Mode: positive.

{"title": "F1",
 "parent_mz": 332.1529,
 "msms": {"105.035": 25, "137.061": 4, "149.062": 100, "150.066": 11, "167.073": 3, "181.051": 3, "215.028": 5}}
Composition C18H22NO5+; not identified further. Some main peaks are unassigned, so the spectrum may be mixed. Retention 2.4 min.

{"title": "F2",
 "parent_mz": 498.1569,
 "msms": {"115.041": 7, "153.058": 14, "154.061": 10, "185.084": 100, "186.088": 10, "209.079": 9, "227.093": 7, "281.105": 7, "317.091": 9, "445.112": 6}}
Tentative composition C19H29N3NaO9S+. This ion alone may not settle the call. Retention 2.5 min.
Assigned peaks: m/z 153.058 C5H13O3S+

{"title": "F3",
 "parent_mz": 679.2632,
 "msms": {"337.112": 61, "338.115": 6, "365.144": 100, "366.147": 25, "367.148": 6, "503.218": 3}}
Tentative formulas, best first: C33H43O15+, score 0.28. Retention 3.0 min.

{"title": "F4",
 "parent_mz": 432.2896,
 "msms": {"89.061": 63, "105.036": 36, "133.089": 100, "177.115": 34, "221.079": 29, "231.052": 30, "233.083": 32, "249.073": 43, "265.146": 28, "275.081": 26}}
Tentative composition C24H38N3O4+. This scan alone may not settle the call. Retention 3.0 min.
Assigned peaks: m/z 233.083 C13H13O4+; m/z 265.146 C15H21O4+

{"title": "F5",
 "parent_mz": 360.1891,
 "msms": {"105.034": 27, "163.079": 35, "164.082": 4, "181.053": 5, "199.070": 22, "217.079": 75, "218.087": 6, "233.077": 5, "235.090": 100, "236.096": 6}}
Tentative composition C19H26N3O4+. This scan alone may not settle the call. Some main peaks are unassigned, so the spectrum may be mixed. Retention 3.1 min.

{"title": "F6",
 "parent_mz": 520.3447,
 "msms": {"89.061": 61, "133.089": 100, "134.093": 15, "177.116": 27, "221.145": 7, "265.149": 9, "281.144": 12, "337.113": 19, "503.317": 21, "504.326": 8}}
Precursor loses NH3 to 503.317. Small ions: 89.061 C4H9O2+. Retention 3.2 min.

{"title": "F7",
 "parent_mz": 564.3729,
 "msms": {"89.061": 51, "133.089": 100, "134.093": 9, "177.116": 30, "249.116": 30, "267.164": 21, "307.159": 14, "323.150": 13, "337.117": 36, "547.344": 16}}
Precursor loses NH3 to 547.344. Small ions: 89.061 C4H9O2+. Retention 3.3 min.

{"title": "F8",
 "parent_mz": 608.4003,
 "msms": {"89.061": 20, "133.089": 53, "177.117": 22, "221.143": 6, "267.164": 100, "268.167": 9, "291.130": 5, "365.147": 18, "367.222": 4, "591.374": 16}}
Precursor loses NH3 to 591.374. Small ions: 89.061 C4H9O2+. Retention 3.4 min.

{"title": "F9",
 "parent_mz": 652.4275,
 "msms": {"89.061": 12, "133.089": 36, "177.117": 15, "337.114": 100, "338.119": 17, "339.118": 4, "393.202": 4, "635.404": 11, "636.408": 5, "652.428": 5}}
Precursor loses NH3 to 635.404. Small ions: 89.061 C4H9O2+. Retention 3.5 min.

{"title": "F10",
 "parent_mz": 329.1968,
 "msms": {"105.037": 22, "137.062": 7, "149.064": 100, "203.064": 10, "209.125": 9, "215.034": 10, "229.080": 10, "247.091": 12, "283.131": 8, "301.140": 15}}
Composition C17H29O6+; not identified further. This ion alone may not settle the call. Some main peaks are unassigned, so the spectrum may be mixed. Retention 3.5 min.

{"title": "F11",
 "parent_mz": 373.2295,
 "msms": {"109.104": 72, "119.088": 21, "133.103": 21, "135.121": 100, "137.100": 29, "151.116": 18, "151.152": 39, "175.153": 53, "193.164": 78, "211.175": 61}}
Precursor loses C6H10O5 to 211.175, C6H12O6 to 193.164. Retention 3.6 min.

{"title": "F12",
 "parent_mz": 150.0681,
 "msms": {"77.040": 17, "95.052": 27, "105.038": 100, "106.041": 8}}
Tentative composition C7H8N3O+. This scan alone may not settle the call. Some main peaks are unassigned, so the spectrum may be mixed. Retention 3.7 min.

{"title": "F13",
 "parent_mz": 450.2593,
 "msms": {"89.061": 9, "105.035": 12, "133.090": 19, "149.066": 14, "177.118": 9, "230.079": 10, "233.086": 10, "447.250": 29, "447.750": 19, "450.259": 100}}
Tentative composition C21H37N3NaO6+. This ion alone may not settle the call. Retention 3.8 min.

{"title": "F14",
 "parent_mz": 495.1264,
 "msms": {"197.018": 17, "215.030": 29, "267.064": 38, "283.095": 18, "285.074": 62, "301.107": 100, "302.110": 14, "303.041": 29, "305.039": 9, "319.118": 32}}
Tentative formulas, best first: C21H23N2O12+, score 0.29. Retention 3.8 min.

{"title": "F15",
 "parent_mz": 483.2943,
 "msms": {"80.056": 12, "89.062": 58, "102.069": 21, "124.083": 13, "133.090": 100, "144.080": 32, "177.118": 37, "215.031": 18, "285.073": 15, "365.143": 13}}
Small ions: 89.062 C4H9O2+. Retention 3.9 min.

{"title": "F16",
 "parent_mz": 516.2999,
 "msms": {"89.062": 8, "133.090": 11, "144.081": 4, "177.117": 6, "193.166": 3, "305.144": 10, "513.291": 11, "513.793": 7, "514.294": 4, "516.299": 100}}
[M+H]+ of C26H45NO7S; a weak lead is Taurocholic acid, CC(CCC(=O)NCCS(=O)(=O)O)C1CCC2C3C(O)CC4CC(O)CCC4(C)C3CC(O)C12C or something close to it. Class: Steroids and steroid derivatives. This scan alone may not settle the call. Retention 3.9 min.
Assigned peaks: m/z 144.081 C10H10N+; m/z 305.144 C14H25O5S+
Ranked candidates for C26H45NO7S [M+H]+: taurohyocholic acid, CC(CCC(=O)NCCS(=O)(=O)O)C1CCC2C3C(O)C(O)C4CC(O)CCC4(C)C3CCC12C, p=6%; CC(CCC(=O)NCCS(=O)(=O)O)C1CCC2C3(O)CCC4CC(O)CCC4(C)C3CC(O)C12C, p=5%; Taurocholic acid, CC(CCC(=O)NCCS(=O)(=O)O)C1CCC2C3C(O)CC4CC(O)CCC4(C)C3CC(O)C12C, p=3%; other, p=86%

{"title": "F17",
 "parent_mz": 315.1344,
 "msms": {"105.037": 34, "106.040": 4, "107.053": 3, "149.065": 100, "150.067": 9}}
Tentative composition C16H24ClO4+. This ion alone may not settle the call. Some main peaks are unassigned, so the spectrum may be mixed. Retention 4.1 min.

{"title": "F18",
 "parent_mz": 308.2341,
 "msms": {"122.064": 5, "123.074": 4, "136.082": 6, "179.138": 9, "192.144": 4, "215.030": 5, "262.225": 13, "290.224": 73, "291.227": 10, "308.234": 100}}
Tentative formulas, best first: C17H30N3O2+, score 0.51. Top candidate: [M+H]+ of C17H29N3O2. Precursor loses H2O to 290.224. Retention 4.2 min.

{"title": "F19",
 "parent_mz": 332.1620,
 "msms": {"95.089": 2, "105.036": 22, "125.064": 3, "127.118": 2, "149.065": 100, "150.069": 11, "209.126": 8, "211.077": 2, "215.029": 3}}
Tentative composition C16H27ClNO4+. This scan alone may not settle the call. Some main peaks are unassigned, so the spectrum may be mixed. Retention 4.3 min.

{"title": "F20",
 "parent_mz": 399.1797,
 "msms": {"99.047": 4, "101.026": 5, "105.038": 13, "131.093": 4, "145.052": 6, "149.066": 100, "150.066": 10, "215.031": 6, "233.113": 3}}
Tentative composition C23H27O6+. This scan alone may not settle the call. Some main peaks are unassigned, so the spectrum may be mixed. Retention 4.5 min.

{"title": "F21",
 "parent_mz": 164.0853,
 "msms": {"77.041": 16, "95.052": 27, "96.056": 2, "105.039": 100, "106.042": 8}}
Tentative formulas, best first: C5H14N3OS+, score 0.43. Retention 4.5 min.

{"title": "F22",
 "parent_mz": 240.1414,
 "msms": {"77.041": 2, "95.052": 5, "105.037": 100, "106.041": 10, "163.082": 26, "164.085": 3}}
Tentative formulas, best first: C13H22NOS+, score 0.30. Retention 4.5 min.

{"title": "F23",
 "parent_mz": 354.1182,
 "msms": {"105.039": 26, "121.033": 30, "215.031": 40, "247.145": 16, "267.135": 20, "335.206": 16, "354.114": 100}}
Reads as metal adduct ion. This scan alone may not settle the call. Retention 5.1 min.

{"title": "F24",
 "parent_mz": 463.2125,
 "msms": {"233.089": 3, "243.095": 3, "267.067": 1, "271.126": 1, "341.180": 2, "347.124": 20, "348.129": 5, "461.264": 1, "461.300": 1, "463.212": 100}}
No annotation. Retention 5.3 min.

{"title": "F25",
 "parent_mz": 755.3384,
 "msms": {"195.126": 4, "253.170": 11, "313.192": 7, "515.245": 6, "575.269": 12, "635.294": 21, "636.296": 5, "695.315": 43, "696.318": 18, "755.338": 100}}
Precursor loses C2H4O2 to 695.315, C6H12O6 to 575.269. Retention 5.5 min.

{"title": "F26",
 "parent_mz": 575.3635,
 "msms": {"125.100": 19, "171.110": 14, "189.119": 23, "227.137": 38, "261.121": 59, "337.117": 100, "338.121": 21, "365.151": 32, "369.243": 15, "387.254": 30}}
Unknown. Retention 5.7 min.

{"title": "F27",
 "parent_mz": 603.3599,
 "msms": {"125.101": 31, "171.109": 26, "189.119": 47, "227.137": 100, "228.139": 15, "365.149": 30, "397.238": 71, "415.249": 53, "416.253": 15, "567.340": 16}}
Precursor loses 2 H2O to 567.340. Retention 5.8 min.

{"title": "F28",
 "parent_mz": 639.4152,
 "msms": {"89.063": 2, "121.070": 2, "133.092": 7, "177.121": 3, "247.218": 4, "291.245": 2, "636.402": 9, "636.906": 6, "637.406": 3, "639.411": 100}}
Tentative composition C33H60NaO10+. This scan alone may not settle the call. Retention 7.0 min.

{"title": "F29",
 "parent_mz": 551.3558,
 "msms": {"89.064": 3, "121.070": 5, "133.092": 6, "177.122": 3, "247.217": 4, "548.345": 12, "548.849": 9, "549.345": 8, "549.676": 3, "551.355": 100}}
Tentative composition C29H52NaO8+. This ion alone may not settle the call. Retention 7.0 min.

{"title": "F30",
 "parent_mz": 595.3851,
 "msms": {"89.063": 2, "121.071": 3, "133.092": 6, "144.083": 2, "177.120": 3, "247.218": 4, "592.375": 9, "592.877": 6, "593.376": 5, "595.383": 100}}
Tentative composition C31H56NaO9+. This scan alone may not settle the call. Retention 7.0 min.

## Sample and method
Source: Homo sapiens
Mass spectrometer: maXis
Preparation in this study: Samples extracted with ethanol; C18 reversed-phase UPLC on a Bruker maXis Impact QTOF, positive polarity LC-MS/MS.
Material: skin swab
Clinical group: healthy late preterm infant
Method: C18 RP-UPLC maXis Impact positive mode
Tags: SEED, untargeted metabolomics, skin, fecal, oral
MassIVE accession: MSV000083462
